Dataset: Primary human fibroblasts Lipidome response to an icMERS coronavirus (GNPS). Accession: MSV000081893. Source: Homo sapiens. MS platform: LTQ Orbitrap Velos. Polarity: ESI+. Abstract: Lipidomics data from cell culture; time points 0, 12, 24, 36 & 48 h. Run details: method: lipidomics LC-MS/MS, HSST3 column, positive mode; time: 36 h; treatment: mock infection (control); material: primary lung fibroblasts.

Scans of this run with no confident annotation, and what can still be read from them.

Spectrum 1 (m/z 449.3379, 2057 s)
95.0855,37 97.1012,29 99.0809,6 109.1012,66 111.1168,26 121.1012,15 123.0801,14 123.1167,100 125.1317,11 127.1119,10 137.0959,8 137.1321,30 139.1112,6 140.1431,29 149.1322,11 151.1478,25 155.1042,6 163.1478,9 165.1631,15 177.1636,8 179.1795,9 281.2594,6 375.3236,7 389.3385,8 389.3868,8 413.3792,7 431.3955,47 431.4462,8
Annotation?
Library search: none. Formula: undetermined. Fragments with one fitting formula: 163.1478 C12H19+, 151.1478 C11H19+, 149.1322 C11H17+, 140.1431 C9H18N+, 137.1321 C10H17+, 125.1317 C9H17+, 123.1167 C9H15+, 121.1012 C9H13+, 111.1168 C8H15+, 109.1012 C8H13+, 99.0809 C6H11O+, 97.1012 C7H13+, 95.0855 C7H11+.

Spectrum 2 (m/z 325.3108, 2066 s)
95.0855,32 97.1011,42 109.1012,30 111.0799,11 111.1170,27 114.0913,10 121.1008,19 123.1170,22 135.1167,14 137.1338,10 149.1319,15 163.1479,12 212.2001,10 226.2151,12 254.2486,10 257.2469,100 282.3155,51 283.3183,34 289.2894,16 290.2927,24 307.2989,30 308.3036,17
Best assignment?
Tentative composition C21H41O2+.
Peak assignments: 95.0855 C7H11+; 97.1011 C7H13+; 109.1012 C8H13+; 111.0799 C7H11O+; 111.1170 C8H15+; 121.1008 C9H13+; 123.1170 C9H15+; 135.1167 C10H15+ loss of C11H26O2; 149.1319 C11H17+ loss of C10H24O2; 163.1479 C12H19+ loss of C9H22O2; 257.2469 C16H33O2+ loss of C5H8; 289.2894 C21H37+ loss of 2 H2O; 307.2989 C21H39O+ loss of H2O

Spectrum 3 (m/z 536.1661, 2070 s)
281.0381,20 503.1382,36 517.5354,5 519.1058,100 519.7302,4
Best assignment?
Reads as siloxane background ion. A better scan would help confirm this.

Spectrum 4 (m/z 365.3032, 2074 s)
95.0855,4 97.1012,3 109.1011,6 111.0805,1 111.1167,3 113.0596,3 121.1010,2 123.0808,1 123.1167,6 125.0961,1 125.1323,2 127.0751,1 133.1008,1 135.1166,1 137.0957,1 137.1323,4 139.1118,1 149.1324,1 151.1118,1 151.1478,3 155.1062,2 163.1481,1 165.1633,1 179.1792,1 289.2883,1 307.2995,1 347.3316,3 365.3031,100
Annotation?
Tentative composition C23H41O3+. A better scan would help confirm this.
Peak assignments: 95.0855 C7H11+; 97.1012 C7H13+; 109.1011 C8H13+; 111.0805 C7H11O+; 111.1167 C8H15+; 113.0596 C6H9O2+; 121.1010 C9H13+; 123.0808 C8H11O+; 123.1167 C9H15+; 125.0961 C8H13O+; 125.1323 C9H17+; 127.0751 C7H11O2+; 133.1008 C10H13+; 135.1166 C10H15+; 137.0957 C9H13O+; 137.1323 C10H17+; 139.1118 C9H15O+; 149.1324 C11H17+; 151.1118 C10H15O+; 151.1478 C11H19+; 155.1062 C9H15O2+; 163.1481 C12H19+; 165.1633 C12H21+; 179.1792 C13H23+ loss of C10H18O3; 289.2883 C21H37+ loss of C2H4O3; 307.2995 C21H39O+ loss of C2H2O2; 365.3031 C23H41O3+ precursor

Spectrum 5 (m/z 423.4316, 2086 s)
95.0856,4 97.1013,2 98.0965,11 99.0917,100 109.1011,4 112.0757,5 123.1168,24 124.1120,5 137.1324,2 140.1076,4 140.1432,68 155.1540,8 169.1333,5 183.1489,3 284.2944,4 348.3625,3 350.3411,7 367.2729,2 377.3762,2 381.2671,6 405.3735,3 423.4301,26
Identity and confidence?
C27H55N2O+; most likely C27H54N2O as [M+H]+. No structure assigned.
Chance of each structure for C27H54N2O [M+H]+: N-(2,2,6,6-tetramethylpiperidin-4-yl)octadecanamide, CCCCCCCCCCCCCCCCCC(=O)NC1CC(C)(C)NC(C)(C)C1: 0.46; other: 0.54
Peak assignments: 95.0856 C7H11+; 98.0965 C6H12N+; 99.0917 C5H11N2+; 109.1011 C8H13+; 112.0757 C6H10NO+; 123.1168 C9H15+; 124.1120 C8H14N+; 140.1076 C8H14NO+; 140.1432 C9H18N+; 155.1540 C9H19N2+; 169.1333 C9H17N2O+; 284.2944 C18H38NO+ loss of C9H17N; 350.3411 C23H44NO+ loss of C4H11N; 423.4301 C27H55N2O+ precursor

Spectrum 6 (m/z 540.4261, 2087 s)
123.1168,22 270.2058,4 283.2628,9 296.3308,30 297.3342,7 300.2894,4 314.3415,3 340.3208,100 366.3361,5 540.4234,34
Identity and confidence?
C31H58NO6+; most likely C31H57NO6 as [M+H]+. No structure assigned. Class: Fatty Acyls.
Chance of each structure for C31H57NO6 [M+H]+: CCCCCCCCCCCCCCCC(=O)OCCN1C(C)(C)CC(OC(=O)CCC(=O)O)CC1(C)C (in silico): 0.22; other: 0.78
Peak assignments: 123.1168 C9H15+; 270.2058 C15H28NO3+; 283.2628 C18H35O2+; 296.3308 C20H42N+; 300.2894 C18H38NO2+; 340.3208 C21H42NO2+; 366.3361 C23H44NO2+ loss of C8H14O4; 540.4234 C31H58NO6+ precursor

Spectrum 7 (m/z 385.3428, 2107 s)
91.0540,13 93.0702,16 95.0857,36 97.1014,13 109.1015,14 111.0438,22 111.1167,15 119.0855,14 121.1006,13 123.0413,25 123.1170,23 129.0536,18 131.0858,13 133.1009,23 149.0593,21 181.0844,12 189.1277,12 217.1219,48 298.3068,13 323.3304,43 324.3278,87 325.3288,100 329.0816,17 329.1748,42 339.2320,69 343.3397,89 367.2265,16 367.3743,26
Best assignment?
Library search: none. Formula: undetermined. Fragments with one fitting formula: 133.1009 C10H13+, 131.0858 C10H11+, 123.1170 C9H15+, 121.1006 C9H13+, 119.0855 C9H11+, 111.1167 C8H15+, 109.1015 C8H13+, 97.1014 C7H13+, 95.0857 C7H11+, 93.0702 C7H9+, 91.0540 C7H7+.

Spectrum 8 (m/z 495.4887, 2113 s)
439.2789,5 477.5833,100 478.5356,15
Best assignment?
Composition C31H63N2O2+; not identified further. A better scan would help confirm this. Some main peaks are unassigned, so the spectrum may be mixed.

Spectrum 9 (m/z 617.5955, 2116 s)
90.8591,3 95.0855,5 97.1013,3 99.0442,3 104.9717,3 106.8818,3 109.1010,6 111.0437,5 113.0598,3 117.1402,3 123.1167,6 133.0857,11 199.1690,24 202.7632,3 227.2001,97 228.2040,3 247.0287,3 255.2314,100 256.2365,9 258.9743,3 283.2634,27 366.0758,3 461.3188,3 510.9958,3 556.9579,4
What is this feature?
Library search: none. Ranked ion formulas (unconfirmed): C40H77N2O2+, score 0.18. Fragments with one fitting formula: 123.1167 C9H15+, 109.1010 C8H13+.

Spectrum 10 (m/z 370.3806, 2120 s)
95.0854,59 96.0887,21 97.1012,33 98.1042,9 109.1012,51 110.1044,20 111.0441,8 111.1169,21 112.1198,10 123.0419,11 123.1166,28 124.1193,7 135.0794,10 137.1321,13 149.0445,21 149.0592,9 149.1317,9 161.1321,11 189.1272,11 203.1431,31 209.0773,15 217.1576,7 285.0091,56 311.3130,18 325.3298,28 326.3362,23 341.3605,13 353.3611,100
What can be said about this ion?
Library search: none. Formula: undetermined. Fragments with one fitting formula: 161.1321 C12H17+, 137.1321 C10H17+, 123.1166 C9H15+, 111.1169 C8H15+, 109.1012 C8H13+, 97.1012 C7H13+, 95.0854 C7H11+.

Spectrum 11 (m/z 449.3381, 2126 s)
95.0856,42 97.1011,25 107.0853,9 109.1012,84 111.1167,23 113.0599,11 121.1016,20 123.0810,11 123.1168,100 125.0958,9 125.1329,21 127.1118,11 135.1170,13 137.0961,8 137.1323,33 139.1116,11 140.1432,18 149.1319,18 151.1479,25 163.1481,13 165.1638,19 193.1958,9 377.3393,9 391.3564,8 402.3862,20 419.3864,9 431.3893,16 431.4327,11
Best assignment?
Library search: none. Ranked ion formulas (unconfirmed): C26H45N2O4+, score 0.39. Fragments with one fitting formula: 165.1638 C12H21+, 163.1481 C12H19+, 151.1479 C11H19+, 149.1319 C11H17+, 140.1432 C9H18N+, 137.1323 C10H17+, 135.1170 C10H15+, 125.1329 C9H17+, 123.1168 C9H15+, 123.0810 C8H11O+, 121.1016 C9H13+, 111.1167 C8H15+, 109.1012 C8H13+, 107.0853 C8H11+, 97.1011 C7H13+, 95.0856 C7H11+.

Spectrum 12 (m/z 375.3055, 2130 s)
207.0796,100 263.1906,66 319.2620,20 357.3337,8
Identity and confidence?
Tentative composition C28H39+. A better scan would help confirm this. Some main peaks are unassigned, so the spectrum may be mixed.

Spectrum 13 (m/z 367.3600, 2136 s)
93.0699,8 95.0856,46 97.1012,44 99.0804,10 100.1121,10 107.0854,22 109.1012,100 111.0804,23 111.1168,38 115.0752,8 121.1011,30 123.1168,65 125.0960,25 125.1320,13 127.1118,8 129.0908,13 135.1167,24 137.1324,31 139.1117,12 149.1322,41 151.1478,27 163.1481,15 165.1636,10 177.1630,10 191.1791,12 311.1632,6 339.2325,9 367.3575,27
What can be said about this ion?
Tentative composition C24H47O2+. A better scan would help confirm this.
Peak assignments: 93.0699 C7H9+; 95.0856 C7H11+; 97.1012 C7H13+; 99.0804 C6H11O+; 107.0854 C8H11+; 109.1012 C8H13+; 111.0804 C7H11O+; 111.1168 C8H15+; 115.0752 C6H11O2+; 121.1011 C9H13+; 123.1168 C9H15+; 125.0960 C8H13O+; 125.1320 C9H17+; 127.1118 C8H15O+; 129.0908 C7H13O2+; 135.1167 C10H15+; 137.1324 C10H17+; 139.1117 C9H15O+; 149.1322 C11H17+; 151.1478 C11H19+; 163.1481 C12H19+; 165.1636 C12H21+; 177.1630 C13H21+ loss of C11H26O2; 191.1791 C14H23+ loss of C10H24O2; 367.3575 C24H47O2+ precursor

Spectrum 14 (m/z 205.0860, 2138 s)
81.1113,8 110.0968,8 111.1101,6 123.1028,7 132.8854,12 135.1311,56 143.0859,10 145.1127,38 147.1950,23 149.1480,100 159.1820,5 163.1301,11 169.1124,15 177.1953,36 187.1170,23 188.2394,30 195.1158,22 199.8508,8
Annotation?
Composition C12H13O3+; not identified further. A better scan would help confirm this. Some main peaks are unassigned, so the spectrum may be mixed.

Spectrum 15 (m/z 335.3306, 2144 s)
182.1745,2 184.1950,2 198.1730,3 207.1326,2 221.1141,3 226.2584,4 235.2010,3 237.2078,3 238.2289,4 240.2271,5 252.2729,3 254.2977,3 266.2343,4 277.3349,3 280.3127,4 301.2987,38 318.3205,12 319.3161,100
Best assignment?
Tentative composition C23H43O+. A better scan would help confirm this. Some main peaks are unassigned, so the spectrum may be mixed.

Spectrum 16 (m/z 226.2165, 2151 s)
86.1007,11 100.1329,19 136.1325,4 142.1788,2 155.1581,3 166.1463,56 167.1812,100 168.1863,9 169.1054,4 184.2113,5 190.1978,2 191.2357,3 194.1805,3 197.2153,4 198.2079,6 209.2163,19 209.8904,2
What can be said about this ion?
Tentative composition C14H28NO+. Some main peaks are unassigned, so the spectrum may be mixed.

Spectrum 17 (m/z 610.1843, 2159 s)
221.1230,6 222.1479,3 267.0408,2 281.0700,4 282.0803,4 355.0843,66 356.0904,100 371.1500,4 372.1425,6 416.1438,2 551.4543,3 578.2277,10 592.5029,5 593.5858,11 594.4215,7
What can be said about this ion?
Reads as siloxane background ion. A better scan would help confirm this.

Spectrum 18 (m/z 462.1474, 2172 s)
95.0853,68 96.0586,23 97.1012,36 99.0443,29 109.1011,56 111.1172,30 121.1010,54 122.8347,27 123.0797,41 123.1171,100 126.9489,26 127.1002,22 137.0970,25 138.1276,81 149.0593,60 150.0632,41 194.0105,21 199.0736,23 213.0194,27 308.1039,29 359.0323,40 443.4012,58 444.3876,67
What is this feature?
[M+Na]+ of C22H30ClNO4S; best candidate, uncertain: Cc1cc(Cl)ccc1S(=O)(=O)NCC1C2CCC(CC2)C1C=CCCCC(=O)O.
Chance of each structure for C22H30ClNO4S [M+Na]+: Cc1cc(Cl)ccc1S(=O)(=O)NCC1C2CCC(CC2)C1C=CCCCC(=O)O: 0.66; other: 0.34
Peak assignments: 95.0853 C7H11+; 97.1012 C7H13+; 99.0443 C5H7O2+; 109.1011 C8H13+; 111.1172 C8H15+; 121.1010 C9H13+; 123.0797 C8H11O+; 123.1171 C9H15+; 137.0970 C9H13O+; 138.1276 C9H16N+; 149.0593 C9H9O2+; 194.0105 C8H8ClNaO2+•

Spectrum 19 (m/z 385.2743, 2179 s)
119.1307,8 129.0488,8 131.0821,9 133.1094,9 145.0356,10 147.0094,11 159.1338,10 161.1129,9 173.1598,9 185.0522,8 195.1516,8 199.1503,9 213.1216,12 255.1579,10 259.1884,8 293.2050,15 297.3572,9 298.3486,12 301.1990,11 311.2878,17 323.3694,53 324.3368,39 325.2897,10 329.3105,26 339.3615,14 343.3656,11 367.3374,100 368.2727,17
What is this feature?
Tentative composition C25H37O3+. A better scan would help confirm this.
